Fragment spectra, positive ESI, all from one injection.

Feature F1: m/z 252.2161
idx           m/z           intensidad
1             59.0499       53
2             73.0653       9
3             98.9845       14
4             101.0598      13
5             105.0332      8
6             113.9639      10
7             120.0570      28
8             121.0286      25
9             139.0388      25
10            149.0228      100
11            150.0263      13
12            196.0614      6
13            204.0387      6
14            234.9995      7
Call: Tentative composition C12H30NO4+. The call may need more than this one scan. Much of the strong signal is not assigned to this ion. Eluted at 346 s.

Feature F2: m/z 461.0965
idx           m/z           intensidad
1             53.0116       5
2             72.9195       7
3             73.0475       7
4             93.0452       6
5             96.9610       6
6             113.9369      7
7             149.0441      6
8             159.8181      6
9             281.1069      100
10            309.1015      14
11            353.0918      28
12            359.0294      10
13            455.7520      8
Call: Low-mass fragments fit 93.0452 C5H5N2+. Formula candidates: C24H17N2O8+ (61% of fragment height). Eluted at 347 s.

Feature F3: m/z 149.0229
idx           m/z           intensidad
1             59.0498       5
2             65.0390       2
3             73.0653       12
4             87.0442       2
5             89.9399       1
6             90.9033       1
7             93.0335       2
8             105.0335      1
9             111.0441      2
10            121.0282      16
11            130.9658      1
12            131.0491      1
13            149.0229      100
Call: Mass differences fit CO to 121.0282. Main product ions: 121.0282 C7H5O2+, 65.0390 C5H5+. The ion is C8H5O3+. May be an in-source fragment. Eluted at 348 s.

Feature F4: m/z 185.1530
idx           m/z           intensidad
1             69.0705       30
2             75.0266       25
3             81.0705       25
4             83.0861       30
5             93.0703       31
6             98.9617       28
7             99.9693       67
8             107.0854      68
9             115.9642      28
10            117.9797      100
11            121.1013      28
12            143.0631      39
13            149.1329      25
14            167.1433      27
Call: Mass differences fit H2O to 167.1433, 2 H2O to 149.1329. Peaks explained: 107.0854 C8H11+, 93.0703 C7H9+, 83.0861 C6H11+, 69.0705 C5H9+. C11H21O2+; most likely C11H20O2 as [M+H]+. No structure assigned. Eluted at 348 s.

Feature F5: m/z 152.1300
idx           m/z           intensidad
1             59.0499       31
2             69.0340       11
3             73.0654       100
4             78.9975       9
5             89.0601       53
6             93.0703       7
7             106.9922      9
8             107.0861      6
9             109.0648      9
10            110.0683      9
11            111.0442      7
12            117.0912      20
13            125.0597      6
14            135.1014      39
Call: Low-mass fragments fit 107.0861 C8H11+, 93.0703 C7H9+. Eluted at 349 s.

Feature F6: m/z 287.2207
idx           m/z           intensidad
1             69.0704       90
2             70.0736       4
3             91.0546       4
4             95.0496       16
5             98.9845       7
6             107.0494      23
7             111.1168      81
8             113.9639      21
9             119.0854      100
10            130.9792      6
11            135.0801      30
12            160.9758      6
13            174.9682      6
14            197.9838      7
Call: Likely 2,2,4-Trimethyl-1,3-pentadienol diisobutyrate, CC(C)C(=O)OCC(C)(C)C(OC(=O)C(C)C)C(C)C (C16H30O4, [M+H]+). Eluted at 349 s.
Possible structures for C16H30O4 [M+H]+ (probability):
  2,2,4-Trimethyl-1,3-pentadienol diisobutyrate, CC(C)C(=O)OCC(C)(C)C(OC(=O)C(C)C)C(C)C 0.79
  other 0.21

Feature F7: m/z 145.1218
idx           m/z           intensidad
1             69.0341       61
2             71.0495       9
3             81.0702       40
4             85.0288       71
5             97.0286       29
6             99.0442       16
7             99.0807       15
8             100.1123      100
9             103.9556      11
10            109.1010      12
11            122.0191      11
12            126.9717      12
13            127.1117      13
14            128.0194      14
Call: Mass differences fit H2O to 127.1117, 2 H2O to 109.1010, C2H6O to 99.0807. Main product ions: 127.1117 C8H15O+, 99.0807 C6H11O+, 81.0702 C6H9+, 69.0341 C4H5O+. C8H17O2+; most likely C8H16O2 as [M+H]+. No structure assigned. Much of the strong signal is not assigned to this ion. Eluted at 350 s.

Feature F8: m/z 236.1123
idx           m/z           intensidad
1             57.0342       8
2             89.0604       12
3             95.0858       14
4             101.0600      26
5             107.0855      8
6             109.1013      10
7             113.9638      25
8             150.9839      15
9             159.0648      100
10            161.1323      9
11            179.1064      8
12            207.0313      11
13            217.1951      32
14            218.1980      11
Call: Fragment formulas: 159.0648 C7H11O4+, 109.1013 C8H13+, 101.0600 C5H9O2+, 95.0858 C7H11+, 89.0604 C4H9O2+, 57.0342 C3H5O+. [M+NH4]+ of C9H14O6; best candidate, uncertain: triacetin, CC(=O)OCC(COC(C)=O)OC(C)=O. Eluted at 351 s.
Possible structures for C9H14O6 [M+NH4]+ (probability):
  triacetin, CC(=O)OCC(COC(C)=O)OC(C)=O 0.51
  1,1-diacetyloxypropan-2-yl acetate, CC(=O)OC(C)C(OC(C)=O)OC(C)=O 0.15
  other 0.34

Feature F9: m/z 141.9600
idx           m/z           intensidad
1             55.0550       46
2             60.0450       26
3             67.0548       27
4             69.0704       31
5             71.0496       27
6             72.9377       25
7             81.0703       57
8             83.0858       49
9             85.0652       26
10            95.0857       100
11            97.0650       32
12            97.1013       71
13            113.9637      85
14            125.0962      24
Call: No confident match or formula. Eluted at 351 s.

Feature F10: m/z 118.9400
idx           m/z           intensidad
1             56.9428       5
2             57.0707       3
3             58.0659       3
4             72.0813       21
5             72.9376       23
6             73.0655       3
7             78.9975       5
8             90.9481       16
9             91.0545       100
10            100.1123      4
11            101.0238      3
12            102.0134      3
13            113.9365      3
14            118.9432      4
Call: Not annotated. Eluted at 352 s.

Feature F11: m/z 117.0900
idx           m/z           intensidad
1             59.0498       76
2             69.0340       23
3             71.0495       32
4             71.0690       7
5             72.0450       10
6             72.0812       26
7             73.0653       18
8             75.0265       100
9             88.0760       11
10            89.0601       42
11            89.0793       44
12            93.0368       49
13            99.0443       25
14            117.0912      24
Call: Mass differences fit C2H4 to 89.0601, C2H6O to 71.0495. Assigned ions: 89.0601 C4H9O2+, 71.0495 C4H7O+, 69.0340 C4H5O+, 59.0498 C3H7O+. The ion is C6H13O2+. Much of the strong signal is not assigned to this ion. Eluted at 352 s.

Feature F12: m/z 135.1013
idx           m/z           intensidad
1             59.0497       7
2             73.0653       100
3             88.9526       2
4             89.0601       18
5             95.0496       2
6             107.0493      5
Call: Mass differences fit C2H6O to 89.0601. Fragment formulas: 89.0601 C4H9O2+, 73.0653 C4H9O+. Likely 2-(2-Ethoxyethoxy)ethanol, CCOCCOCCO (C6H14O3, [M+H]+). Eluted at 353 s.
Possible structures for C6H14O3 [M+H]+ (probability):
  2-(2-Ethoxyethoxy)ethanol, CCOCCOCCO 0.80
  other 0.20

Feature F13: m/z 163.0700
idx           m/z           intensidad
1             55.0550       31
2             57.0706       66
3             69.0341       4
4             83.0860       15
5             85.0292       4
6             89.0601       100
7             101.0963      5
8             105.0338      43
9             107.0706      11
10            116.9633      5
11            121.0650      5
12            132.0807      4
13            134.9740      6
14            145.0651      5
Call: Low-mass fragments fit 107.0706 C4H11O3+, 89.0601 C4H9O2+. Often a marker: 89.0601 (polyethylene glycol unit); isomers are possible. Eluted at 353 s.

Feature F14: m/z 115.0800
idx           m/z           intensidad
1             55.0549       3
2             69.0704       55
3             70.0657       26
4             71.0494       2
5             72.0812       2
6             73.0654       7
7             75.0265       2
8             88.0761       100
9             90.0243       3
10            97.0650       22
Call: Not annotated. Eluted at 354 s.

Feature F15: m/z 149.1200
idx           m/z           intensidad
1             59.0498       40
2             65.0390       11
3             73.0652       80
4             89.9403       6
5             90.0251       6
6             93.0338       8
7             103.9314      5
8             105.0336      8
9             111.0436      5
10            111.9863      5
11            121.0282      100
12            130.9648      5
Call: Unassigned. Eluted at 354 s.

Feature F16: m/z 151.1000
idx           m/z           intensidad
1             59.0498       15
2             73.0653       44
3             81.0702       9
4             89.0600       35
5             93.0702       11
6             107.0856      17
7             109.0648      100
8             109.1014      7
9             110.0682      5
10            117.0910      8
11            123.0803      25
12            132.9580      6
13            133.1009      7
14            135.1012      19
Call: Low-mass fragments fit 109.1014 C8H13+, 109.0648 C7H9O+, 107.0856 C8H11+, 93.0702 C7H9+, 81.0702 C6H9+. Eluted at 355 s.

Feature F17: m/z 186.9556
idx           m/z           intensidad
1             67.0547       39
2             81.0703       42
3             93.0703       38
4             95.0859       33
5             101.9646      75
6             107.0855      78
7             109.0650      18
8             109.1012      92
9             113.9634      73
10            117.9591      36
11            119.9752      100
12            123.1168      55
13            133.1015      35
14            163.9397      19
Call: Reads as inorganic or metal-containing ion. Eluted at 356 s.

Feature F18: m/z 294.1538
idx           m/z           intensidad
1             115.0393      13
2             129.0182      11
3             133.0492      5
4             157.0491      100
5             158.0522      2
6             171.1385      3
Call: Main product ions: 157.0491 C7H9O4+, 115.0393 C5H7O3+. Likely Triethyl citrate, CCOC(=O)CC(O)(CC(=O)OCC)C(=O)OCC (C12H20O7, [M+NH4]+). Likely class: Carboxylic acids and derivatives. Eluted at 356 s.
Possible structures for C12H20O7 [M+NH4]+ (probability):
  Triethyl citrate, CCOC(=O)CC(O)(CC(=O)OCC)C(=O)OCC 0.88
  other 0.12

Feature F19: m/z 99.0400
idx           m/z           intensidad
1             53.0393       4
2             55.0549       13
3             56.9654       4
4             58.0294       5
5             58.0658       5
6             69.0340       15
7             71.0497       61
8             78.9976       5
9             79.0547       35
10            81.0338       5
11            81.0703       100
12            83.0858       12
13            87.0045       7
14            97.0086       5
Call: Unknown. Eluted at 357 s.

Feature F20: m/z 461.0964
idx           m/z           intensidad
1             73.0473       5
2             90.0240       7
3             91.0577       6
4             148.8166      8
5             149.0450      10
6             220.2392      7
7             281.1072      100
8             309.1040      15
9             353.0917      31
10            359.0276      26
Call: Formula candidates: C16H21N4O10S+ (81% of fragment height). Eluted at 358 s.

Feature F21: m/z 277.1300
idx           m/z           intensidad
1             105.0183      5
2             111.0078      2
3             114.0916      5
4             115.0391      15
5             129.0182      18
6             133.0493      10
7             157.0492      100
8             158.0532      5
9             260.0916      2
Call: Low-mass fragments fit 115.0391 C5H7O3+, 114.0916 C6H12NO+. Eluted at 358 s.

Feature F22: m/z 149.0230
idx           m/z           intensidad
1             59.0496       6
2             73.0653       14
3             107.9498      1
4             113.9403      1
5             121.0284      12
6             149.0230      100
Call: Mass differences fit CO to 121.0284. Tentative composition C8H5O3+. Eluted at 358 s.

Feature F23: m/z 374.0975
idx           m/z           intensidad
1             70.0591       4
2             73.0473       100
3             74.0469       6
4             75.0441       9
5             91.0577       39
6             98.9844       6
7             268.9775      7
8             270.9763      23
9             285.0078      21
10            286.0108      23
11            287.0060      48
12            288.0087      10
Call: Reads as metal adduct ion. Eluted at 359 s.

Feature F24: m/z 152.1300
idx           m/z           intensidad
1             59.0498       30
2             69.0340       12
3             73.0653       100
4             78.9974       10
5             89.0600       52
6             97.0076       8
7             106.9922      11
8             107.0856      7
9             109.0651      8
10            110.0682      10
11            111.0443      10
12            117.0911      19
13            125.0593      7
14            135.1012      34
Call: Low-mass fragments fit 107.0856 C8H11+. Eluted at 359 s.

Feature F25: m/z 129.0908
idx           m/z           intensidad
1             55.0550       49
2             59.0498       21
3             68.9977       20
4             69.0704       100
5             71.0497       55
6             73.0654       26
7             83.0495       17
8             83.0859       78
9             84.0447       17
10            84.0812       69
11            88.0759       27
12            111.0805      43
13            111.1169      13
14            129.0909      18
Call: Mass differences fit H2O to 111.0805, CH2O2 to 83.0859, C2H6O to 83.0495, C2H4O2 to 69.0704. Low-mass fragments fit 84.0812 C5H10N+, 83.0859 C6H11+, 71.0497 C4H7O+, 69.0704 C5H9+, 55.0550 C4H7+. Often a marker: 84.0812 (lysine or pipecolate immonium); isomers are possible. Eluted at 360 s.

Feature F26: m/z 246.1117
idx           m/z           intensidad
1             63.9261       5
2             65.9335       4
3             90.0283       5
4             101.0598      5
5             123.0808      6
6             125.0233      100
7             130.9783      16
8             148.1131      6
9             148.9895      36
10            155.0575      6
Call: Assigned ions: 148.1131 C10H14N+, 125.0233 C6H5O3+. Tentative composition C14H16NO3+. Eluted at 361 s.

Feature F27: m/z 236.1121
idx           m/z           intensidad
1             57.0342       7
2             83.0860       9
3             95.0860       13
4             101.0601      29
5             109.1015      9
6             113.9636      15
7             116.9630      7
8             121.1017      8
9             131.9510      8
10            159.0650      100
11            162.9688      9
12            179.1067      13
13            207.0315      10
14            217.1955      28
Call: Main product ions: 159.0650 C7H11O4+, 101.0601 C5H9O2+. [M+NH4]+ of C9H14O6; best candidate, uncertain: triacetin, CC(=O)OCC(COC(C)=O)OC(C)=O. Eluted at 362 s.
Possible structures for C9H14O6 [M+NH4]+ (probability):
  triacetin, CC(=O)OCC(COC(C)=O)OC(C)=O 0.52
  1,1-diacetyloxypropan-2-yl acetate, CC(=O)OC(C)C(OC(C)=O)OC(C)=O 0.15
  other 0.33

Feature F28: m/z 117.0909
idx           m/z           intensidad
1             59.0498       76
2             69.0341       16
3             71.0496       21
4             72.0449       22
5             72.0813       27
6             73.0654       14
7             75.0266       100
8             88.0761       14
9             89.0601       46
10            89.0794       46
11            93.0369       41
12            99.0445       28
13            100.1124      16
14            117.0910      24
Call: Mass differences fit C2H4 to 89.0601, C2H6O to 71.0496. Fragment formulas: 89.0601 C4H9O2+, 73.0654 C4H9O+, 71.0496 C4H7O+, 69.0341 C4H5O+, 59.0498 C3H7O+. The ion is C6H13O2+. Much of the strong signal is not assigned to this ion. Eluted at 362 s.

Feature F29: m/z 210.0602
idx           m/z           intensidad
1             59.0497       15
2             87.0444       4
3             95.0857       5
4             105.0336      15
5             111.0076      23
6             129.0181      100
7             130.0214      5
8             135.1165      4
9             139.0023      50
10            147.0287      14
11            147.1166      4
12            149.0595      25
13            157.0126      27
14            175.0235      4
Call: Peaks explained: 157.0126 C6H5O5+, 129.0181 C5H5O4+, 111.0076 C5H3O3+, 59.0497 C3H7O+. Likely Citric acid, O=C(O)CC(O)(CC(=O)O)C(=O)O (C6H8O7, [M+NH4]+). Eluted at 362 s.
Possible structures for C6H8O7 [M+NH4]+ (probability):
  Citric acid, O=C(O)CC(O)(CC(=O)O)C(=O)O 0.84
  other 0.16

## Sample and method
Listed for the study as a whole: Bacteria, Fungi
Acquired on: Q Exactive Plus
Preparation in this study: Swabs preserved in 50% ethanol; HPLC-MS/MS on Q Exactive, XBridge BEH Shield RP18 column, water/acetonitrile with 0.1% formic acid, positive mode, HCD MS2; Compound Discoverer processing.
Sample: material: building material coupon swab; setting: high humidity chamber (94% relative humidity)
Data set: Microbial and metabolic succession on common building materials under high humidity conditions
Keywords: metabolomics, built environment
Repository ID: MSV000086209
